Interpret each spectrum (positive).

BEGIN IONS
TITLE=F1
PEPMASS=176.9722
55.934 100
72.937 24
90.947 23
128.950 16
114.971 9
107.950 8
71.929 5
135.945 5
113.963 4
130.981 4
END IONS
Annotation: Reads as inorganic or metal-containing ion. Eluted at 1125 s.

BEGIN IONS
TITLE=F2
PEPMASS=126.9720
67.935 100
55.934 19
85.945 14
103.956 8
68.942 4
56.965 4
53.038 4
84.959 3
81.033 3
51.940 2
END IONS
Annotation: Reads as inorganic or metal-containing ion. Eluted at 1125 s.

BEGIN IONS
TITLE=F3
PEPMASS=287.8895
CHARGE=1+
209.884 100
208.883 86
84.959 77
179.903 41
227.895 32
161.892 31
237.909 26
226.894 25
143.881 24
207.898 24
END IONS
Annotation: Reads as inorganic or metal-containing ion. Eluted at 1125 s.

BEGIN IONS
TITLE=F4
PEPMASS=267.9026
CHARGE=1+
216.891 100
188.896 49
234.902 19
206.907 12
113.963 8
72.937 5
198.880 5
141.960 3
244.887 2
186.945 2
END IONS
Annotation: Reads as inorganic or metal-containing ion. Eluted at 1126 s.

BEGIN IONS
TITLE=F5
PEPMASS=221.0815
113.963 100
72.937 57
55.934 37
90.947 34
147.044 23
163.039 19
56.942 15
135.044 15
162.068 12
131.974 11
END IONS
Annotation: Composition C12H13O4+; not identified further. Much of the strong signal is not assigned to this ion. Eluted at 1126 s.

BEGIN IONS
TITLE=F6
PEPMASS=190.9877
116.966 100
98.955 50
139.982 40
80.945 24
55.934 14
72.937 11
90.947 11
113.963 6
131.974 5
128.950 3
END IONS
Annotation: Reads as inorganic or metal-containing ion. Eluted at 1126 s.

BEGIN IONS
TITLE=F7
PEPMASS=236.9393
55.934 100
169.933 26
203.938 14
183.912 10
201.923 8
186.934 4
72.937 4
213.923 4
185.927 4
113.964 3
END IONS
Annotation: Reads as inorganic or metal-containing ion. Eluted at 1128 s.

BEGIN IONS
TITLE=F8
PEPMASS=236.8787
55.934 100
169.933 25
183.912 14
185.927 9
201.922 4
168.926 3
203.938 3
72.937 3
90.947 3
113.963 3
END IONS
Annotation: Reads as inorganic or metal-containing ion. Eluted at 1128 s.

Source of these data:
This injection: run type: standard; method: Orbitrap ID-X, LC-MS/MS
Data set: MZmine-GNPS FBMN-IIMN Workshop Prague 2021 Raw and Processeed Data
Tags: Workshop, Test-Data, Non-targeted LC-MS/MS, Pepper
